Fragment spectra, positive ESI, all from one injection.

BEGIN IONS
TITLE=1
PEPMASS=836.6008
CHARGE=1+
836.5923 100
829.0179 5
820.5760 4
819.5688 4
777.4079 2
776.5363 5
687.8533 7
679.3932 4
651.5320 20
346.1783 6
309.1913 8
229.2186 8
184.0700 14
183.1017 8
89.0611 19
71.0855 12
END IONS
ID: Mass differences fit NH3 to 819.5688. Low-mass fragments fit 71.0855 C5H11+. Eluted at 181 s.

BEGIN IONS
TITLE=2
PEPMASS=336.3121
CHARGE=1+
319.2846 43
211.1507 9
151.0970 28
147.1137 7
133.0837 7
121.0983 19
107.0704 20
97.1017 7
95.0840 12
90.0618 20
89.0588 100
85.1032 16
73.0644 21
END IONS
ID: [M+NH4]+ of C18H38O4; a weak lead is Triethylene Glycol Monododecyl Ether, CCCCCCCCCCCCOCCOCCOCCO or something close to it. Eluted at 184 s.
Assigned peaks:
  319.2846 = C18H39O4+
  151.0970 = C6H15O4+
  107.0704 = C4H11O3+
  97.1017 = C7H13+
  73.0644 = C4H9O+
Structure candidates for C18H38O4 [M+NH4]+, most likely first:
  Triethylene Glycol Monododecyl Ether, CCCCCCCCCCCCOCCOCCOCCO 68%
  2-[2-[2-(10-methylundecoxy)ethoxy]ethoxy]ethanol, CC(C)CCCCCCCCCOCCOCCOCCO 6%
  2-[2-[2-(3-methylundecoxy)ethoxy]ethoxy]ethanol, CCCCCCCCC(C)CCOCCOCCOCCO 5%
  2-[2-[2-(9-methylundecoxy)ethoxy]ethoxy]ethanol, CCC(C)CCCCCCCCOCCOCCOCCO 4%
  2-[2-[2-(5-methylundecoxy)ethoxy]ethoxy]ethanol, CCCCCCC(C)CCCCOCCOCCOCCO 3%
  other 14%

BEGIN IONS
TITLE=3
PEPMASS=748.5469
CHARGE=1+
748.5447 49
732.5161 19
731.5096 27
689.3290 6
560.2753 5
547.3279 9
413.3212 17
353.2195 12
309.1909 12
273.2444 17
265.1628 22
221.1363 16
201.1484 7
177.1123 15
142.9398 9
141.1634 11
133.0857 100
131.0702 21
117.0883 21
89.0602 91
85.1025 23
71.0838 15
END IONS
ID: Likely formula C36H74O14 ([M+NH4]+, ion C36H78NO14+). Eluted at 184 s.
Assigned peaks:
  748.5447 = precursor
  731.5096 = C36H75O14+
  353.2195 = C19H31NO5+•
  309.1909 = C14H29O7+
  273.2444 = C19H31N+•
  265.1628 = C12H25O6+
  201.1484 = C11H21O3+
  177.1123 = C8H17O4+
  141.1634 = C10H21+
  133.0857 = C6H13O3+
  131.0702 = C6H11O3+
  89.0602 = C4H9O2+
Structure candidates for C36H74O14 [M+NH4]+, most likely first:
  CCCCCCCCCCOCCOCCOCCOCCOCCOCCOCCOCCOCCOCCOCCOCCOCCO 46%
  other 54%

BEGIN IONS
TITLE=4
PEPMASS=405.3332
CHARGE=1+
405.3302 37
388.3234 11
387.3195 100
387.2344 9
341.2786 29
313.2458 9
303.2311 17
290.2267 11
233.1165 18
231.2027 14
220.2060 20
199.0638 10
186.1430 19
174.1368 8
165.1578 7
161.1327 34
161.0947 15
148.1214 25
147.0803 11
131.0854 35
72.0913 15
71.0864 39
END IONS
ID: Tentative formulas, best first: C21H45N2O5+ (59% of fragment height). Mass differences fit H2O to 387.3195. Low-mass fragments fit 161.1327 C12H17+, 131.0854 C10H11+, 71.0864 C5H11+. Eluted at 185 s.

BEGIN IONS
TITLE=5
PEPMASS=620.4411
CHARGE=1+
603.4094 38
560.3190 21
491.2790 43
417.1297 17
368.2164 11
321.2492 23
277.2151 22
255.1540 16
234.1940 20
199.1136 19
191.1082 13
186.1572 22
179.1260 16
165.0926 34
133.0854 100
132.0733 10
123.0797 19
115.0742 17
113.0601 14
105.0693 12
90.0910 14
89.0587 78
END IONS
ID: Best ion formula, uncertain: C32H62NO10+. Eluted at 186 s.
Assigned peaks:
  603.4094 = C32H59O10+
  277.2151 = C18H29O2+
  133.0854 = C6H13O3+
  123.0797 = C8H11O+
  115.0742 = C6H11O2+
  113.0601 = C6H9O2+
  105.0693 = C8H9+
  89.0587 = C4H9O2+

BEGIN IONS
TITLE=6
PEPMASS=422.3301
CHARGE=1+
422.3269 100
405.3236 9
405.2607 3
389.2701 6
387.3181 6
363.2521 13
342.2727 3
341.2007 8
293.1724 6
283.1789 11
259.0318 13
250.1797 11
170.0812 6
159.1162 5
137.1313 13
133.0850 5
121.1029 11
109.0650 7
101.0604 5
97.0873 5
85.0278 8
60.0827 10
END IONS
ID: Best ion formula, uncertain: C25H44NO4+. A better scan would help confirm this. Eluted at 188 s.
Assigned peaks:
  422.3269 = precursor
  405.3236 = C25H43NO3+•
  363.2521 = C22H35O4+
  293.1724 = C17H25O4+
  283.1789 = C15H25NO4+•
  250.1797 = C15H24NO2+
  170.0812 = C8H12NO3+
  159.1162 = C12H15+
  137.1313 = C10H17+
  109.0650 = C7H9O+
  101.0604 = C5H9O2+
  85.0278 = C4H5O2+

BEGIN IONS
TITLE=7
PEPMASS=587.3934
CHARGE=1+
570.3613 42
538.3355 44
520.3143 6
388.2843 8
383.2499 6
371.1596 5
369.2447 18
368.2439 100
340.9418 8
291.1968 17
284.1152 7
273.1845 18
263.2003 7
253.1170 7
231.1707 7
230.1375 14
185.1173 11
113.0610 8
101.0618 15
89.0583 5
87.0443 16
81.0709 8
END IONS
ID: Mass differences fit NH3 to 570.3613. Low-mass fragments fit 87.0443 C4H7O2+. Eluted at 190 s.

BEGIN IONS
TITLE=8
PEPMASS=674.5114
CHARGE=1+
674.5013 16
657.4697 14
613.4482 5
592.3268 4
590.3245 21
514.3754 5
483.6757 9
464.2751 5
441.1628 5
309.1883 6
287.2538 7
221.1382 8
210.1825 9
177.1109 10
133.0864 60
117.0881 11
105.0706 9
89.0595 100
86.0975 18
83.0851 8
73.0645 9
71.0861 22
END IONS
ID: Likely formula C33H68O12 ([M+NH4]+, ion C33H72NO12+). Eluted at 193 s.
Assigned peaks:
  674.5013 = precursor
  613.4482 = C31H65O11+
  309.1883 = C14H29O7+
  221.1382 = C10H21O5+
  177.1109 = C8H17O4+
  133.0864 = C6H13O3+
  105.0706 = C8H9+
  89.0595 = C4H9O2+
  83.0851 = C6H11+
  73.0645 = C4H9O+
  71.0861 = C5H11+

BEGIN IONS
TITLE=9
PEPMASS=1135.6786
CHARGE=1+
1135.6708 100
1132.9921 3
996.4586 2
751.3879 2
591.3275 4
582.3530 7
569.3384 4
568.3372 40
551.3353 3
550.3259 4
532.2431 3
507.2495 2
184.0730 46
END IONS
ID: Best ion formula, uncertain: C60H101N2O14P2+. Eluted at 196 s.

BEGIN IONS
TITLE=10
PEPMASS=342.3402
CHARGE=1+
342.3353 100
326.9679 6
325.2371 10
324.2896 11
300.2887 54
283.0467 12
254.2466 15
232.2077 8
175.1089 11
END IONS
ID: Best ion formula, uncertain: C21H44NO2+. Eluted at 199 s.
Assigned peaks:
  342.3353 = precursor
  300.2887 = C18H38NO2+
  254.2466 = C16H32NO+

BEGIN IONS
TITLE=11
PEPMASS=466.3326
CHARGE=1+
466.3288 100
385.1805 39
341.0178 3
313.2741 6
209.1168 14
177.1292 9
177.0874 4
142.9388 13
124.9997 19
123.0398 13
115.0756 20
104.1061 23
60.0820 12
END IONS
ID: Best ion formula, uncertain: C23H49NO6P+. Eluted at 199 s.

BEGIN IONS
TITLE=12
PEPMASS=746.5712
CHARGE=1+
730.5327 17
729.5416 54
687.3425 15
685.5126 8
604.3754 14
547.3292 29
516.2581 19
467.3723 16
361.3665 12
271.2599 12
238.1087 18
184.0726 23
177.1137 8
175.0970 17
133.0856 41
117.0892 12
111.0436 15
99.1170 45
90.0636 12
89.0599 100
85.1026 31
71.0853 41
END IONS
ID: [M+NH4]+ of C37H76O13; a weak lead is CCCCCCCCCCCCCOCCOCCOCCOCCOCCOCCOCCOCCOCCOCCOCCOCCO or something close to it. Eluted at 200 s.
Assigned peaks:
  730.5327 = C36H76NO13+
  685.5126 = C35H73O12+
  547.3292 = C24H51O13+
  184.0726 = C9H12O4+•
  175.0970 = C8H15O4+
  133.0856 = C6H13O3+
  111.0436 = C6H7O2+
  99.1170 = C7H15+
  89.0599 = C4H9O2+
  71.0853 = C5H11+
Structure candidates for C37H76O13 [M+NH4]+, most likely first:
  CCCCCCCCCCCCCOCCOCCOCCOCCOCCOCCOCCOCCOCCOCCOCCOCCO 51%
  other 49%

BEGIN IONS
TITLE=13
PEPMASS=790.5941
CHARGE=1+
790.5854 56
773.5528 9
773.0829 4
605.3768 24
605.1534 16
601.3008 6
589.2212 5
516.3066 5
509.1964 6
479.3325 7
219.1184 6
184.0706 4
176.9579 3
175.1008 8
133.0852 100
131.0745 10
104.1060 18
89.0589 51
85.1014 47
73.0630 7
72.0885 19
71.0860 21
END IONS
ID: [M+NH4]+ of C39H80O14; a weak lead is CCCCCCCCCCCCCOCCOCCOCCOCCOCCOCCOCCOCCOCCOCCOCCOCCOCCO or something close to it. Eluted at 201 s.
Assigned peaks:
  790.5854 = precursor
  605.3768 = C27H57O14+
  133.0852 = C6H13O3+
  89.0589 = C4H9O2+
  85.1014 = C6H13+
  71.0860 = C5H11+
Structure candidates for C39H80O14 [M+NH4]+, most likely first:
  CCCCCCCCCCCCCOCCOCCOCCOCCOCCOCCOCCOCCOCCOCCOCCOCCOCCO 58%
  other 42%

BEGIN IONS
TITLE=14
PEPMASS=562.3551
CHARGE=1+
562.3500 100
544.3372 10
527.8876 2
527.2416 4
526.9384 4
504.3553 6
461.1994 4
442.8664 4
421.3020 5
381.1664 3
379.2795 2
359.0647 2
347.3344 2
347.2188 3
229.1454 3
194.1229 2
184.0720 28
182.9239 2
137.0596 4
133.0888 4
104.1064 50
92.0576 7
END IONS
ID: Probably PC 20:2, C28H52NO8P, as [M+H]+. Eluted at 204 s.
Assigned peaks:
  562.3500 = precursor
  544.3372 = C28H51NO7P+
  381.1664 = C16H30O8P+
  184.0720 = C5H15NO4P+
  137.0596 = C8H9O2+
  104.1064 = C5H14NO+

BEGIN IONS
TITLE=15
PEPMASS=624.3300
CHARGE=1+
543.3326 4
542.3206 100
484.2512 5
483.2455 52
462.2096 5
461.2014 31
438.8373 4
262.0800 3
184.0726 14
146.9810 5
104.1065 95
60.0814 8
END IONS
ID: Low-mass fragments fit 104.1065 C5H14NO+, 60.0814 C3H10N+. Eluted at 205 s.

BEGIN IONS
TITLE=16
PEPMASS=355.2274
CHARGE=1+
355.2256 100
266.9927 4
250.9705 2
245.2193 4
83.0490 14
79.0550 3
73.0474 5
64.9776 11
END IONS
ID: Best ion formula, uncertain: C23H31O3+. A better scan would help confirm this. Eluted at 206 s.

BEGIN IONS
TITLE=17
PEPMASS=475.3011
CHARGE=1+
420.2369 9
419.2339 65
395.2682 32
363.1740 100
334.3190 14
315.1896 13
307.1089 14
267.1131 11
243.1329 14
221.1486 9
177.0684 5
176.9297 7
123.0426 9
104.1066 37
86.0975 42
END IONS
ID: Mass differences fit C4H8 to 419.2339. Low-mass fragments fit 104.1066 C5H14NO+. Eluted at 207 s.

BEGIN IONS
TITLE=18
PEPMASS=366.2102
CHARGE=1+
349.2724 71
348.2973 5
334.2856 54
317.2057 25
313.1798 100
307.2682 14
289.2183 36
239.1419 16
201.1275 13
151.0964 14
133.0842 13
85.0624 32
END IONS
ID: Best ion formula, uncertain: C18H33NNaO3S+. Another ion of the same compound would help confirm this. Eluted at 208 s.

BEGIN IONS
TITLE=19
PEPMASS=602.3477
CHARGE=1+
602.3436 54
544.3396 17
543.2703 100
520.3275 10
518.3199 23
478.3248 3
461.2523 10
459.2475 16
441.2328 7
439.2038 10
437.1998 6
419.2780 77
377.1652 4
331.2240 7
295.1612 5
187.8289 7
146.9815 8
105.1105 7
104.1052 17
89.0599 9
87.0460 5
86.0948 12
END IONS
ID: Tentatively the lipid PC 20:1;O (C28H54NO9P, [M+Na]+). Eluted at 214 s.
Assigned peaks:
  602.3436 = precursor
  543.2703 = C25H45NaO9P+
  518.3199 = C24H50NNaO7P+
  439.2038 = C17H37NaO9P+
  331.2240 = C19H32NaO3+
  146.9815 = C2H5NaO4P+
  89.0599 = C4H9O2+

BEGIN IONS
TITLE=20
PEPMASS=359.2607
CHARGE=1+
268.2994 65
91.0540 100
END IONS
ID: Best ion formula, uncertain: C23H35O3+. Eluted at 215 s.
Assigned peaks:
  91.0540 = C7H7+

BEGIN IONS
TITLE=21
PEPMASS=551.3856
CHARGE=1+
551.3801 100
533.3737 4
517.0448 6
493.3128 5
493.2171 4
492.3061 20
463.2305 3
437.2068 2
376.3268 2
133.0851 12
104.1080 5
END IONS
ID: Tentative formulas, best first: C27H56N2O7P+ (58% of fragment height); C29H51N4O6+ (49% of fragment height). Mass differences fit C3H9N to 492.3061. Eluted at 217 s.

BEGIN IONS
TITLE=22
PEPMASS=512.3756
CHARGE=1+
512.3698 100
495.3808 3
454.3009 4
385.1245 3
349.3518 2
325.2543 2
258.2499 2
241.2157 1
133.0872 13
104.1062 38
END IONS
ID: Likely formula C25H54NO7P ([M+H]+, ion C25H55NO7P+). A better scan would help confirm this. Eluted at 218 s.
Assigned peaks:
  512.3698 = precursor
  104.1062 = C5H14NO+
Structure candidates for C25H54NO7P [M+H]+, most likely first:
  1-O-(2-methoxyhexadecyl)-glycerol-3-phosphocholine, CCCCCCCCCCCCCCC(COCC(O)COP(=O)([O-])OCC[N+](C)(C)C)OC 30%
  other 70%

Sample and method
MS platform: 6560 Q-TOF LC/MS
Study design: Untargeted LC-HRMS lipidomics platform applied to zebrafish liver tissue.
Run type: pooled QC
Study: Lipidomics of zebrafish liver tissues
Tags: lipidomics
Repository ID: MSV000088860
